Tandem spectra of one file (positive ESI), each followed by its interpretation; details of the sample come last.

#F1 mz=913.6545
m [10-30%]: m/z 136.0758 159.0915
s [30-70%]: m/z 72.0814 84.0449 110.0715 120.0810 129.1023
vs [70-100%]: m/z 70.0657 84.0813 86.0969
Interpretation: Small ions: 159.0915 C10H11N2+, 120.0810 C8H10N+, 110.0715 C5H8N3+, 86.0969 C5H12N+, 84.0813 C5H10N+, 84.0449 C4H6NO+, 72.0814 C4H10N+, 70.0657 C4H8N+. RT = 362 s

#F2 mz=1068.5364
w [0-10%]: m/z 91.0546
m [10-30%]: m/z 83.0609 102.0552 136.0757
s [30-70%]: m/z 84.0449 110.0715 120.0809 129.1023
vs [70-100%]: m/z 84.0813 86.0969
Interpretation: Small ions: 120.0809 C8H10N+, 110.0715 C5H8N3+, 102.0552 C4H8NO2+, 91.0546 C7H7+, 86.0969 C5H12N+, 84.0813 C5H10N+, 84.0449 C4H6NO+, 83.0609 C4H7N2+. RT = 362 s

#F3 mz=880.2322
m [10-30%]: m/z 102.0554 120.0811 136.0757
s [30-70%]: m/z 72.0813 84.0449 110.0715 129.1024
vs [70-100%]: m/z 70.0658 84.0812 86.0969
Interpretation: Small ions: 120.0811 C8H10N+, 110.0715 C5H8N3+, 102.0554 C4H8NO2+, 86.0969 C5H12N+, 84.0812 C5H10N+, 84.0449 C4H6NO+, 72.0813 C4H10N+, 70.0658 C4H8N+. RT = 369 s

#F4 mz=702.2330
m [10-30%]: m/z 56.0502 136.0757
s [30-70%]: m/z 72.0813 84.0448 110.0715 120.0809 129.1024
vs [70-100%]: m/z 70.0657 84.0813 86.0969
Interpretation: Small ions: 120.0809 C8H10N+, 110.0715 C5H8N3+, 86.0969 C5H12N+, 84.0813 C5H10N+, 84.0448 C4H6NO+, 72.0813 C4H10N+, 70.0657 C4H8N+, 56.0502 C3H6N+. RT = 362 s

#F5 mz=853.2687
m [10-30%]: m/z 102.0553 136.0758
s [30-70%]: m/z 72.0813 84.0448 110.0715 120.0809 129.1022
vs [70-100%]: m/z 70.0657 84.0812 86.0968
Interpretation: Small ions: 120.0809 C8H10N+, 110.0715 C5H8N3+, 102.0553 C4H8NO2+, 86.0968 C5H12N+, 84.0812 C5H10N+, 84.0448 C4H6NO+, 72.0813 C4H10N+, 70.0657 C4H8N+. RT = 361 s

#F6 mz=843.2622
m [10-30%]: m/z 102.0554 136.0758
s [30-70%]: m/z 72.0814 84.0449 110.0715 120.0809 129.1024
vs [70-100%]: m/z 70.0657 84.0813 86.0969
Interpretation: Small ions: 120.0809 C8H10N+, 110.0715 C5H8N3+, 102.0554 C4H8NO2+, 86.0969 C5H12N+, 84.0813 C5H10N+, 84.0449 C4H6NO+, 72.0814 C4H10N+, 70.0657 C4H8N+. RT = 365 s

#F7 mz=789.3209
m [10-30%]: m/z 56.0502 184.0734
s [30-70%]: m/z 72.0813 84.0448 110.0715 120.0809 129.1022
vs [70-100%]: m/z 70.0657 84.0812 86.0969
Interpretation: Small ions: 120.0809 C8H10N+, 110.0715 C5H8N3+, 86.0969 C5H12N+, 84.0812 C5H10N+, 84.0448 C4H6NO+, 72.0813 C4H10N+, 70.0657 C4H8N+, 56.0502 C3H6N+. RT = 361 s

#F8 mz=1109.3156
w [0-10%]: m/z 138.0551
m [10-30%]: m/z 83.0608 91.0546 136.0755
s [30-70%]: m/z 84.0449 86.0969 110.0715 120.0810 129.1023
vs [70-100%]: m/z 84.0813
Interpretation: Small ions: 120.0810 C8H10N+, 110.0715 C5H8N3+, 91.0546 C7H7+, 86.0969 C5H12N+, 84.0813 C5H10N+, 84.0449 C4H6NO+, 83.0608 C4H7N2+. RT = 366 s

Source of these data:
Acquired on: Q Exactive
Method: C8 column, positive mode, Q Exactive
Run type: blank
Data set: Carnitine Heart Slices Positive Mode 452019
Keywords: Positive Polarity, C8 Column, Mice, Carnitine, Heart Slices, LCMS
